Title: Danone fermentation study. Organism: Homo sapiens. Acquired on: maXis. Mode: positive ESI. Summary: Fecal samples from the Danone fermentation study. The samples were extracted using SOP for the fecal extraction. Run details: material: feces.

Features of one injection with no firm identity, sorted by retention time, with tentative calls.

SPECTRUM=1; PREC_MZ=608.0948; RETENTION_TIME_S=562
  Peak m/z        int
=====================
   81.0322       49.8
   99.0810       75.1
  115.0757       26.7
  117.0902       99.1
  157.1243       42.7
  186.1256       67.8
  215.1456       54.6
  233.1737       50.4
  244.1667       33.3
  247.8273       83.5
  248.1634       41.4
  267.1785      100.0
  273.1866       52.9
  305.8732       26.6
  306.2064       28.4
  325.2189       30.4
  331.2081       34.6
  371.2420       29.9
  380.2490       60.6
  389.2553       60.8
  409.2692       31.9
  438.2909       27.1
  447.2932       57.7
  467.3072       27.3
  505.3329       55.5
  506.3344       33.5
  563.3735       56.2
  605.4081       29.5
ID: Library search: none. No formula scored well. Small ions: 115.0757 C6H11O2+, 99.0810 C6H11O+.

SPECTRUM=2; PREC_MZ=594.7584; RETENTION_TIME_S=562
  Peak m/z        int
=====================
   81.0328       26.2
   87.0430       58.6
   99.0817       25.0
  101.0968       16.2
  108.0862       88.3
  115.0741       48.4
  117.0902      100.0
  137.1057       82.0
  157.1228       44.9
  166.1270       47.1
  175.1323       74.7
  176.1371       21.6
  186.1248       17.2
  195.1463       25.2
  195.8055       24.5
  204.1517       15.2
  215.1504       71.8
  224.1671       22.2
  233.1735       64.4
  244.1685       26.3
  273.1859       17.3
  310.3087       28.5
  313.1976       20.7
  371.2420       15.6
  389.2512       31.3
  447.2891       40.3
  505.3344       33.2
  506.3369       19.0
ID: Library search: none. No formula scored well. Small ions: 157.1228 C9H17O2+, 101.0968 C6H13O+, 87.0430 C4H7O2+.

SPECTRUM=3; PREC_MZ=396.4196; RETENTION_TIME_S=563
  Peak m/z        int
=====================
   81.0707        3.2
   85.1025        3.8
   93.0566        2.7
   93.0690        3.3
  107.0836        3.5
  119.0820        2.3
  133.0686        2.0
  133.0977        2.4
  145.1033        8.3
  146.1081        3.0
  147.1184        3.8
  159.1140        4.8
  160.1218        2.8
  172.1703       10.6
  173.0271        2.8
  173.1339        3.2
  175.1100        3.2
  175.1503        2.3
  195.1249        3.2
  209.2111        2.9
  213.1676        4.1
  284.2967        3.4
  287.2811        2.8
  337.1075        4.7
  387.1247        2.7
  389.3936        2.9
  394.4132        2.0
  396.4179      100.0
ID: Tentative composition C26H54NO+.

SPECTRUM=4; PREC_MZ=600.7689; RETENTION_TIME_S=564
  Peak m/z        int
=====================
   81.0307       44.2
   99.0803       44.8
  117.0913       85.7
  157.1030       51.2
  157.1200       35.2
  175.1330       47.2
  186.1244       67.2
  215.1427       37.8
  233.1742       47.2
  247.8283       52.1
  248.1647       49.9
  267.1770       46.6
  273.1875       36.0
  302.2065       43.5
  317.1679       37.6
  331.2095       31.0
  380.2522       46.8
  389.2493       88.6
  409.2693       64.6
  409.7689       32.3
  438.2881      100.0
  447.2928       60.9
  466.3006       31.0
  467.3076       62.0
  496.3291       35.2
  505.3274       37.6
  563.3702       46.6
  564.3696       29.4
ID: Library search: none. No formula scored well. Small ions: 117.0913 C6H13O2+.

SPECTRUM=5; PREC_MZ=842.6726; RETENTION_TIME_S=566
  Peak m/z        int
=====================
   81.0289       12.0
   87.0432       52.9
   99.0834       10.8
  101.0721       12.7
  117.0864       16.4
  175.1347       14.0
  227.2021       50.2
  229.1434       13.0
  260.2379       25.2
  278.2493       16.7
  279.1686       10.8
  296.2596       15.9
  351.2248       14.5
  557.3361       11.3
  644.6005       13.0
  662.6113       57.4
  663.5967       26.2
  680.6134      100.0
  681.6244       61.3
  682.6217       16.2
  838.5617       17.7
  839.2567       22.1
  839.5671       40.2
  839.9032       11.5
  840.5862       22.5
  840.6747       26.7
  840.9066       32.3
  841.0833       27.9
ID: Tentative composition C48H92NO10+.

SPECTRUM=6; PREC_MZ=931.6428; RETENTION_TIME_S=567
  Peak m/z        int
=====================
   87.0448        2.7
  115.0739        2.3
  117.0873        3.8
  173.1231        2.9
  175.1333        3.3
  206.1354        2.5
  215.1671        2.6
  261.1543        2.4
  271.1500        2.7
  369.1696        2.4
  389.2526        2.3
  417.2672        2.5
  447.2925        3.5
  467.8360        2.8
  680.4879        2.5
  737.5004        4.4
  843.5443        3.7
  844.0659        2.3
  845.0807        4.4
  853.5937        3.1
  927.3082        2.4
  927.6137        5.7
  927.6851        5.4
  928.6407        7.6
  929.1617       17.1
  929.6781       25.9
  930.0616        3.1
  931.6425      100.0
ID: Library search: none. No formula scored well. Precursor loses C6H6 to 853.5937. Small ions: 87.0448 C4H7O2+.

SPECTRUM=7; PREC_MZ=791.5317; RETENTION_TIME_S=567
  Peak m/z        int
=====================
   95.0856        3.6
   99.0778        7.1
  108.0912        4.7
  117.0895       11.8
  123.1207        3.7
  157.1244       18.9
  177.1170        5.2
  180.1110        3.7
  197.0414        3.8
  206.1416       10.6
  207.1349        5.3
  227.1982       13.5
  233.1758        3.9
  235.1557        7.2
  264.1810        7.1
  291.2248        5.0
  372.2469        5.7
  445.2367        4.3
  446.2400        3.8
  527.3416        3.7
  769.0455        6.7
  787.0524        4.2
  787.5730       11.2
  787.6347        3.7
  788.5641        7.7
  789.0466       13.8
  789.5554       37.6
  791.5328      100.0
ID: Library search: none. No formula scored well. Small ions: 95.0856 C7H11+.

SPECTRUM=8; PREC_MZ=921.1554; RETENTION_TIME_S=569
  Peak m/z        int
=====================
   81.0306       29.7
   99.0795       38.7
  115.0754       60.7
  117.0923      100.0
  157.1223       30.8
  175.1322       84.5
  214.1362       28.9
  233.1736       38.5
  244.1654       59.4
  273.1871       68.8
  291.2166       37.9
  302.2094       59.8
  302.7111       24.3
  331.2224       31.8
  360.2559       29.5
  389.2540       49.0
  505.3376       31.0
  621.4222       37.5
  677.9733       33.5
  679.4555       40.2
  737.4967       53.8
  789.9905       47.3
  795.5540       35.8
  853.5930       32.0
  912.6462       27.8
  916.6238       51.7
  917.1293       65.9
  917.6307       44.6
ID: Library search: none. No formula scored well. Small ions: 157.1223 C9H17O2+, 115.0754 C6H11O2+.
